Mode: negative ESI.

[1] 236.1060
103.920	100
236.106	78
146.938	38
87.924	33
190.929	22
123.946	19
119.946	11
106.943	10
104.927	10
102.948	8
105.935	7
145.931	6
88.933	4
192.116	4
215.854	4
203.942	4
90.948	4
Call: Reads as inorganic or metal-containing ion. Confidence 0.80. The spectrum may be mixed. Observed at 20.6 min. CE 25.

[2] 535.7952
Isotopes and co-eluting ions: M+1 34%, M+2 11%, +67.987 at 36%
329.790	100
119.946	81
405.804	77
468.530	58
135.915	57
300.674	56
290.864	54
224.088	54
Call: Reads as inorganic or metal-containing ion. Confidence 0.65. Observed at 20.6 min. CE 25.

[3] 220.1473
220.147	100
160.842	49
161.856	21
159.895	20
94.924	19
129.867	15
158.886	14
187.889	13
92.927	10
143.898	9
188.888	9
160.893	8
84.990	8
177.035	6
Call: Reads as inorganic or metal-containing ion. Confidence 0.80. The spectrum may be mixed. Observed at 20.6 min. CE 25.

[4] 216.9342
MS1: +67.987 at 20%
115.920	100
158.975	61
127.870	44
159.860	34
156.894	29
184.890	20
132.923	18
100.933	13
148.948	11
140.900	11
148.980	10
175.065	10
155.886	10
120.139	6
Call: Reads as inorganic or metal-containing ion. Confidence 0.80. Observed at 20.6 min. CE 25.

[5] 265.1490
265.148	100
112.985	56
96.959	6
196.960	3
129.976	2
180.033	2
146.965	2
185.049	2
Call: Reads as inorganic or metal-containing ion. Confidence 0.80. The spectrum may be mixed. Observed at 20.6 min. CE 25.

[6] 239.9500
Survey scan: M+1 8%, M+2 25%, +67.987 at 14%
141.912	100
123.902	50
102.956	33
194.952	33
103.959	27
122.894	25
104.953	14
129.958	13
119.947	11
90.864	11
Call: Reads as inorganic or metal-containing ion. Confidence 0.80. Observed at 20.7 min. CE 25.

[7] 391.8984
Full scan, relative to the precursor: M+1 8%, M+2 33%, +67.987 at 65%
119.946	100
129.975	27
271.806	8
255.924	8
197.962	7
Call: Reads as inorganic or metal-containing ion. This scan alone may not settle the call. Confidence 0.78. Observed at 20.7 min. CE 25.

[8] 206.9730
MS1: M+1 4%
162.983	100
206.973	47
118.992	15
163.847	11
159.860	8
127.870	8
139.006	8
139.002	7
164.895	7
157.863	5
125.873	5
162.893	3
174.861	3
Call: Reads as inorganic or metal-containing ion. Confidence 0.80. Observed at 20.7 min. CE 25.

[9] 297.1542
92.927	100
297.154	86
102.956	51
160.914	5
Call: Reads as inorganic or metal-containing ion. Confidence 0.80. The spectrum may be mixed. Observed at 20.7 min. CE 25.

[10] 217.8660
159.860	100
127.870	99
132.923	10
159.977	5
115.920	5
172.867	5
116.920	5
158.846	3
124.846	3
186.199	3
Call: Reads as inorganic or metal-containing ion. Confidence 0.80. Observed at 20.7 min. CE 25.

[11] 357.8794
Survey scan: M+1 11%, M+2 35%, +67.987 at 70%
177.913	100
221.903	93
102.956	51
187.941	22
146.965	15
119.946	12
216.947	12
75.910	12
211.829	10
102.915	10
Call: Reads as inorganic or metal-containing ion. Confidence 0.80. Observed at 20.8 min. CE 25.

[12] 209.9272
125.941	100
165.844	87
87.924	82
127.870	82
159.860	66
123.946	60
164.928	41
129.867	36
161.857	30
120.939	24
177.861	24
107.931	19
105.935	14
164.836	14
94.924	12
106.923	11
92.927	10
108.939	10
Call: Reads as inorganic or metal-containing ion. Confidence 0.80. Observed at 20.8 min. CE 25.

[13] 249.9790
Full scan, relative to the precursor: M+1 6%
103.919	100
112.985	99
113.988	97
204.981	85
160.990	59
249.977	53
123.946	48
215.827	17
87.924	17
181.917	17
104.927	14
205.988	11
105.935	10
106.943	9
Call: Reads as inorganic or metal-containing ion. Confidence 0.80. Observed at 20.8 min. CE 25.

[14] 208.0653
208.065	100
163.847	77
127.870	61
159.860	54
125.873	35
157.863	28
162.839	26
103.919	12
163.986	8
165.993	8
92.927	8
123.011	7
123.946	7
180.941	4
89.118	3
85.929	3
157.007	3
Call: Reads as inorganic or metal-containing ion. Confidence 0.80. The spectrum may be mixed. Observed at 20.8 min. CE 25.

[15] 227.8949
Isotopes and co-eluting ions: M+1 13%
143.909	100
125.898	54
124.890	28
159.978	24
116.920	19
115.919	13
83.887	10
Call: Reads as inorganic or metal-containing ion. Confidence 0.80. Observed at 20.8 min. CE 25.

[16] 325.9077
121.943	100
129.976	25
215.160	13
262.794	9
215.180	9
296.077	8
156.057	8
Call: Reads as inorganic or metal-containing ion. This scan alone may not settle the call. Confidence 0.78. The spectrum may be mixed. Observed at 20.9 min. CE 25.

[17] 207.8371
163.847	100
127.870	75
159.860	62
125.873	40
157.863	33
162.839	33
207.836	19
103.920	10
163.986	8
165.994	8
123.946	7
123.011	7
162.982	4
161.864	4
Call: Reads as inorganic or metal-containing ion. Confidence 0.80. Observed at 20.9 min. CE 25.

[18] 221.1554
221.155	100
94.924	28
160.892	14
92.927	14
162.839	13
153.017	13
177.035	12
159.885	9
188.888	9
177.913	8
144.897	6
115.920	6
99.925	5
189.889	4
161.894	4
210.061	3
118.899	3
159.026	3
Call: Tentative composition C14H21O2-. The spectrum may be mixed. Observed at 20.9 min. CE 25.

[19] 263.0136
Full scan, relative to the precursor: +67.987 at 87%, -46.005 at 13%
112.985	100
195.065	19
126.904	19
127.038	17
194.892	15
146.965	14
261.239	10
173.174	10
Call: Reads as inorganic or metal-containing ion. Confidence 0.80. Observed at 21.0 min. CE 25.

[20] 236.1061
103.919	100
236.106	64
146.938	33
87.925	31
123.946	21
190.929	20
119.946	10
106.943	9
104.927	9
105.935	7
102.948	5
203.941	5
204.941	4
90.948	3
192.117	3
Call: Reads as inorganic or metal-containing ion. Confidence 0.80. The spectrum may be mixed. Observed at 21.0 min. CE 25.

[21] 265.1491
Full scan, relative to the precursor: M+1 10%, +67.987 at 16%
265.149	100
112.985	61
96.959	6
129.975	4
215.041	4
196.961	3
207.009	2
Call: Reads as inorganic or metal-containing ion. Confidence 0.80. Observed at 21.0 min. CE 25.

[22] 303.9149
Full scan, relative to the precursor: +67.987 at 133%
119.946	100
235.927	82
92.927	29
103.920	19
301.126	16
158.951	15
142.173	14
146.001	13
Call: Reads as inorganic or metal-containing ion. Confidence 0.80. Observed at 21.0 min. CE 25.

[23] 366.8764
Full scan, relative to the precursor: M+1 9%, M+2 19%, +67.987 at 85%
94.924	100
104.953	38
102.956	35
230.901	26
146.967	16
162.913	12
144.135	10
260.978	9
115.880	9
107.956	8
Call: Reads as inorganic or metal-containing ion. Confidence 0.80. Observed at 21.0 min. CE 25.

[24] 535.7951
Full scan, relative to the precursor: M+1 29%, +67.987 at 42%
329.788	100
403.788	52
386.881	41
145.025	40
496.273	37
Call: Reads as inorganic or metal-containing ion. Confidence 0.65. Observed at 21.0 min. CE 25.

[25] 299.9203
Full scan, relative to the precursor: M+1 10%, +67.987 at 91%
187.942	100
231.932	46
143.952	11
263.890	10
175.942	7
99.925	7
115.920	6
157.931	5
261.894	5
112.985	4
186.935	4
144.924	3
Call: Reads as inorganic or metal-containing ion. Confidence 0.80. Observed at 21.0 min. CE 25.

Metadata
Sample origin: Homo sapiens
Acquired on: ABI Sciex 6600 TripleTOF
Material: Cultured cells
Strain: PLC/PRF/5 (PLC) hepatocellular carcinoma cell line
Genotype: circLARP2 knockout
This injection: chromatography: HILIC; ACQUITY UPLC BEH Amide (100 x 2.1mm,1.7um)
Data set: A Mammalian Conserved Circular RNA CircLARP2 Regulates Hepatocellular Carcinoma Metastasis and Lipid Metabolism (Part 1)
